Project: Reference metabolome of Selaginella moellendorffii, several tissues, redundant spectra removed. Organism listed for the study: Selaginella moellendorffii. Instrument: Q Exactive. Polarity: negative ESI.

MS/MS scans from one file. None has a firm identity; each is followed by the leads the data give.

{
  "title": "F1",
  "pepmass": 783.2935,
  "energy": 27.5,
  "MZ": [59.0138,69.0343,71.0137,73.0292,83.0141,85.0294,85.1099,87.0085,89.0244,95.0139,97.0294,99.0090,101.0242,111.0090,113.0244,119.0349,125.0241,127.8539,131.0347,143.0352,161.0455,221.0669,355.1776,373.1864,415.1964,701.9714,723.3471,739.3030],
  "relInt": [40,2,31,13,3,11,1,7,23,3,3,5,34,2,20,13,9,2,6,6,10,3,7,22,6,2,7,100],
  "annotation": ["C2H3O2-","","C3H3O2-","C3H5O2-","","C4H5O2-","","C3H3O3-","C3H5O3-","","","C4H3O3-","C4H5O3-","","C5H5O3-","C4H7O4-","C6H5O3-","","C5H7O4-","C6H7O4-","C6H9O5-","","C18H27O7-","C18H29O8-","","","","C32H51O19- (CO2 lost)"]
}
Likely formula C33H52O21 ([M-H]-, ion C33H51O21-).

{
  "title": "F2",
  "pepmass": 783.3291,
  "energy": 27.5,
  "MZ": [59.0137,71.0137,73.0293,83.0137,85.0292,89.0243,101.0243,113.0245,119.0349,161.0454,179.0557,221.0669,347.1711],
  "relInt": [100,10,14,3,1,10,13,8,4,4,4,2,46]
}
By mass alone: 113.0245 C5H5O3-, 101.0243 C4H5O3-, 89.0243 C3H5O3-, 73.0293 C3H5O2-, 71.0137 C3H3O2-, 59.0137 C2H3O2-. Formula: undetermined. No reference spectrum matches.

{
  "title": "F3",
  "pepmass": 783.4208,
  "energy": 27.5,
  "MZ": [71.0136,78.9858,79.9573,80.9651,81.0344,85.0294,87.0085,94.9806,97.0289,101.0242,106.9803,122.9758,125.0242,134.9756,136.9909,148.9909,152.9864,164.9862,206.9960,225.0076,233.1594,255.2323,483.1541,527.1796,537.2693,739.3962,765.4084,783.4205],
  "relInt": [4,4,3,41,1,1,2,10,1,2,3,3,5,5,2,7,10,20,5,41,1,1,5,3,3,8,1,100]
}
By mass alone: 125.0242 C6H5O3-, 71.0136 C3H3O2-. Formula: undetermined. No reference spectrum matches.

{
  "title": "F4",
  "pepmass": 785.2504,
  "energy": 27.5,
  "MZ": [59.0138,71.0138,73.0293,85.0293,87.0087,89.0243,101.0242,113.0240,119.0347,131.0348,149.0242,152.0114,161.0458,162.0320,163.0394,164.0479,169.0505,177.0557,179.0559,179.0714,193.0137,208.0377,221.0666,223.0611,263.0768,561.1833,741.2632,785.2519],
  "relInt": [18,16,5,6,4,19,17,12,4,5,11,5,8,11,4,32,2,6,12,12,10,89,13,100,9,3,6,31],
  "annotation": ["C2H3O2-","C3H3O2-","C3H5O2-","C4H5O2-","C3H3O3-","C3H5O3-","C4H5O3-","C5H5O3-","C4H7O4-","C5H7O4-","C8H5O3-","","C6H9O5-","C9H6O3-•","C9H7O3-","C9H8O3-•","","C10H9O3-","C6H11O6-","C10H11O3-","C9H5O5-","C10H8O5-•","C8H13O7-","C11H11O5-","C10H15O8-","","C34H45O18- (CO2 lost)","precursor"]
}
Likely formula C35H46O20 ([M-H]-, ion C35H45O20-).

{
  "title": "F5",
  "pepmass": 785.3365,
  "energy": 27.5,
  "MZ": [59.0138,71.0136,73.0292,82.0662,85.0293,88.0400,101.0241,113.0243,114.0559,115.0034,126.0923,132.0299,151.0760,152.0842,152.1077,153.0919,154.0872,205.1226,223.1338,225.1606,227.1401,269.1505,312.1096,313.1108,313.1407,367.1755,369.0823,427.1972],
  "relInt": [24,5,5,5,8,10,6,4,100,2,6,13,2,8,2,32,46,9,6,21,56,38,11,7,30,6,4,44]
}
By mass alone: 154.0872 C8H12NO2-, 126.0923 C7H12NO-, 114.0559 C5H8NO2-, 101.0241 C4H5O3-, 88.0400 C3H6NO2-, 85.0293 C4H5O2-, 71.0136 C3H3O2-, 59.0138 C2H3O2-. Formula: undetermined. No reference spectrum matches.

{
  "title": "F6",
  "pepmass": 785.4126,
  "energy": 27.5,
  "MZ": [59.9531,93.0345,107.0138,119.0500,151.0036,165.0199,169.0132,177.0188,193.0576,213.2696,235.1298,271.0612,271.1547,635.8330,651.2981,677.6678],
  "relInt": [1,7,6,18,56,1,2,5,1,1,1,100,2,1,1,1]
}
By mass alone: 119.0500 C8H7O-, 93.0345 C6H5O-. Formula: undetermined. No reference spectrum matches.

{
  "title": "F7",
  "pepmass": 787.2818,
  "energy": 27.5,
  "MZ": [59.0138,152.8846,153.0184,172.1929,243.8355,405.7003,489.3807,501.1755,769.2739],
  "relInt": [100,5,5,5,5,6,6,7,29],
  "annotation": ["C2H3O2-","","","","","","","","C39H45O16- (H2O lost)"]
}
Tentative composition C39H47O17-.

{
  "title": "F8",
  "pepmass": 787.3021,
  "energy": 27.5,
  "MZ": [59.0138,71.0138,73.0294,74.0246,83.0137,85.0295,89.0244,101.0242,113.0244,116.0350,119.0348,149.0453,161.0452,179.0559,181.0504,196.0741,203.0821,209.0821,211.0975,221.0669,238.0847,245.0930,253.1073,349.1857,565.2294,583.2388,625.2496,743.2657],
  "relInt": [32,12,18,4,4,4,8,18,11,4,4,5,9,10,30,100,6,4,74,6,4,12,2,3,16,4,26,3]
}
Precursor loses C6H10O5 to 625.2496. By mass alone: 113.0244 C5H5O3-, 101.0242 C4H5O3-, 89.0244 C3H5O3-, 73.0294 C3H5O2-, 71.0138 C3H3O2-, 59.0138 C2H3O2-. Formula: undetermined. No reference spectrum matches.

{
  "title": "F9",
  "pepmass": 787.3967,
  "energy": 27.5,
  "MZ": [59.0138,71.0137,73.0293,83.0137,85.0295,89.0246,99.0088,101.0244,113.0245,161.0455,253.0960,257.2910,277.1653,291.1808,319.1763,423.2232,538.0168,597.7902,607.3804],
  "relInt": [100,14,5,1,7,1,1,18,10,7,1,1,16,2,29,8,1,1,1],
  "annotation": ["C2H3O2-","C3H3O2-","C3H5O2-","","C4H5O2-","","","C4H5O3-","C5H5O3-","C6H9O5-","","","C13H25O6-","","C15H27O7-","C19H35O10-","","",""]
}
Tentative composition C35H63O19-.

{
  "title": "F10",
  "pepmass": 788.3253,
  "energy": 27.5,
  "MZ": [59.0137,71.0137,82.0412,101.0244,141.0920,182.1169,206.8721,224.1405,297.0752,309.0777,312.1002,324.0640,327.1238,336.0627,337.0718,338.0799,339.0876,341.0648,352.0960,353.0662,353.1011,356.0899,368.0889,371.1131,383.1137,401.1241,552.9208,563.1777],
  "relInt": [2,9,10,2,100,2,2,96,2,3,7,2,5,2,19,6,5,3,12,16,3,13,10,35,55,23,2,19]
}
By mass alone: 141.0920 C8H13O2-, 82.0412 C3H4N3-, 71.0137 C3H3O2-. Formula: undetermined. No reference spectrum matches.

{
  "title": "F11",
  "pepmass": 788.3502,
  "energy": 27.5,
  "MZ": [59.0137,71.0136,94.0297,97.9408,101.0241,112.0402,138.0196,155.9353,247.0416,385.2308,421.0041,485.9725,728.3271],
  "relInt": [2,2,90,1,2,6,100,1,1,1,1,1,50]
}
By mass alone: 112.0402 C5H6NO2-, 94.0297 C5H4NO-. Formula: undetermined. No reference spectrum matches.

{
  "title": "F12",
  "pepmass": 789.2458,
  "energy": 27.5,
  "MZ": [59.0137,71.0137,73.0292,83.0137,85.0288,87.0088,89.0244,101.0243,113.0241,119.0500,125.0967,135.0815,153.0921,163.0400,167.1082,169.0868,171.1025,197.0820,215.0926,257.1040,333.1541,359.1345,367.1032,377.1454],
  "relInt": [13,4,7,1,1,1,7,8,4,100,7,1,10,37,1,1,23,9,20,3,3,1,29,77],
  "annotation": ["C2H3O2-","C3H3O2-","C3H5O2-","","","","C3H5O3-","C4H5O3-","C5H5O3-","C8H7O-","C8H13O-","","C9H13O2-","C9H7O3-","","","C9H15O3-","C10H13O4-","C10H15O5-","","","","C17H19O9-","C16H25O10-"]
}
Tentative composition C34H45O21-.

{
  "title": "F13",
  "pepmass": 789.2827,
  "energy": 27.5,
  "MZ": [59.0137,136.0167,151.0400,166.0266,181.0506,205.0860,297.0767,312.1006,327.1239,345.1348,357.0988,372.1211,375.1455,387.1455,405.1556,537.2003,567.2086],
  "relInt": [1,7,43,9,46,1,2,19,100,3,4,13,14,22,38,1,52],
  "annotation": ["","","C8H7O3-","","C9H9O4-","","","C18H16O5-•","C19H19O5-","","C19H17O7-","C20H20O7-•","C20H23O7-","C21H23O7-","C21H25O8-","","C27H35O13-"]
}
Tentative composition C35H49O20-.

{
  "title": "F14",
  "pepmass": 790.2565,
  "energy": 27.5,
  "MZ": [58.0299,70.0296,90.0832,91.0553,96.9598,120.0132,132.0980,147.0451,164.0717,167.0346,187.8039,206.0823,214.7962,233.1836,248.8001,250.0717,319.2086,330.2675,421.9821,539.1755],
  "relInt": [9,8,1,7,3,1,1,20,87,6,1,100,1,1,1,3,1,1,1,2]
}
By mass alone: 91.0553 C7H7-, 70.0296 C3H4NO-, 58.0299 C2H4NO-. Formula: undetermined. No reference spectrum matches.

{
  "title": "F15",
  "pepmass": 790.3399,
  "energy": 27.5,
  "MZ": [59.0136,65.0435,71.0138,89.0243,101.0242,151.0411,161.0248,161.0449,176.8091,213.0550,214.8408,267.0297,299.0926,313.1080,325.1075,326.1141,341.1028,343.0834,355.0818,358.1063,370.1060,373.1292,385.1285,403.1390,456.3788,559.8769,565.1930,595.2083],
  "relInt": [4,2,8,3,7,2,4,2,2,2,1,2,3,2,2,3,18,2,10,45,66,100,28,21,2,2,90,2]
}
By mass alone: 101.0242 C4H5O3-, 71.0138 C3H3O2-. Formula: undetermined. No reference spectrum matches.

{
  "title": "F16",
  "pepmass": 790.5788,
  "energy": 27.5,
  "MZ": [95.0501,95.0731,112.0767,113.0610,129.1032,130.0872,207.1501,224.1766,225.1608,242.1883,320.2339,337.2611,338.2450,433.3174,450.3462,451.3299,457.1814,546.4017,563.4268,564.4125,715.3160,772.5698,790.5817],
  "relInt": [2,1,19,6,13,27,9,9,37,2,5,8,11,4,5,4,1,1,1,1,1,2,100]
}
By mass alone: 130.0872 C6H12NO2-, 129.1032 C6H13N2O-, 113.0610 C6H9O2-, 112.0767 C6H10NO-, 95.0501 C6H7O-. Formula: undetermined. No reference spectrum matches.

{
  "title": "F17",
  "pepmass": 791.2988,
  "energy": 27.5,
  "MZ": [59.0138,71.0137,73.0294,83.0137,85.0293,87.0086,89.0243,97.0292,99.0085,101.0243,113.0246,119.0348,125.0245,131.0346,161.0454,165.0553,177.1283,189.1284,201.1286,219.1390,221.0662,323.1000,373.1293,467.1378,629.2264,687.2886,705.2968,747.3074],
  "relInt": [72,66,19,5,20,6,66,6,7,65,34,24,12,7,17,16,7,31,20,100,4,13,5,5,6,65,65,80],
  "annotation": ["C2H3O2-","C3H3O2-","C3H5O2-","C4H3O2-","C4H5O2-","C3H3O3-","C3H5O3-","C5H5O2-","C4H3O3-","C4H5O3-","C5H5O3-","C4H7O4-","C6H5O3-","C5H7O4-","C6H9O5-","C9H9O3-","C12H17O-","C13H17O-","C14H17O-","C14H19O2-","C8H13O7-","C12H19O10-","C20H21O7-","","C32H37O13-","C32H47O16-","C32H49O17- (C3H2O3 lost)","C34H51O18- (CO2 lost)"]
}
Tentative composition C35H51O20-.

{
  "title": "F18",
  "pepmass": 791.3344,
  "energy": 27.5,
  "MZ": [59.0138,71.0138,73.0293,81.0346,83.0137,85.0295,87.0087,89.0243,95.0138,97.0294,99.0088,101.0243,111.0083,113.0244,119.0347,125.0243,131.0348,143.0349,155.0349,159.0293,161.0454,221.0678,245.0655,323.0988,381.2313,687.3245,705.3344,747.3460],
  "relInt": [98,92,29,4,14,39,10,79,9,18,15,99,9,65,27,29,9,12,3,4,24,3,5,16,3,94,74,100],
  "annotation": ["C2H3O2-","C3H3O2-","C3H5O2-","C5H5O-","C4H3O2-","C4H5O2-","C3H3O3-","C3H5O3-","C5H3O2-","C5H5O2-","C4H3O3-","C4H5O3-","C5H3O3-","C5H5O3-","C4H7O4-","C6H5O3-","C5H7O4-","C6H7O4-","","","C6H9O5-","","","C12H19O10-","","C33H51O15-","C33H53O16- (C3H2O3 lost)","C35H55O17- (CO2 lost)"]
}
Likely formula C36H56O19 ([M-H]-, ion C36H55O19-).

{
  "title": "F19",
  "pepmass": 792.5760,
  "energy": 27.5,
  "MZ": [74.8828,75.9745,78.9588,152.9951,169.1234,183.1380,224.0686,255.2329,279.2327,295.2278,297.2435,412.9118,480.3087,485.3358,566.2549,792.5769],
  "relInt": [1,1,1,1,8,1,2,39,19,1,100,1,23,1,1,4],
  "annotation": ["","","","","C10H17O2-","","","C16H31O2-","C18H31O2-","","C18H33O3-","","C23H47NO7P-","","","precursor"]
}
Tentative composition C42H83NO10P-. Likely class: Glycerophospholipids.
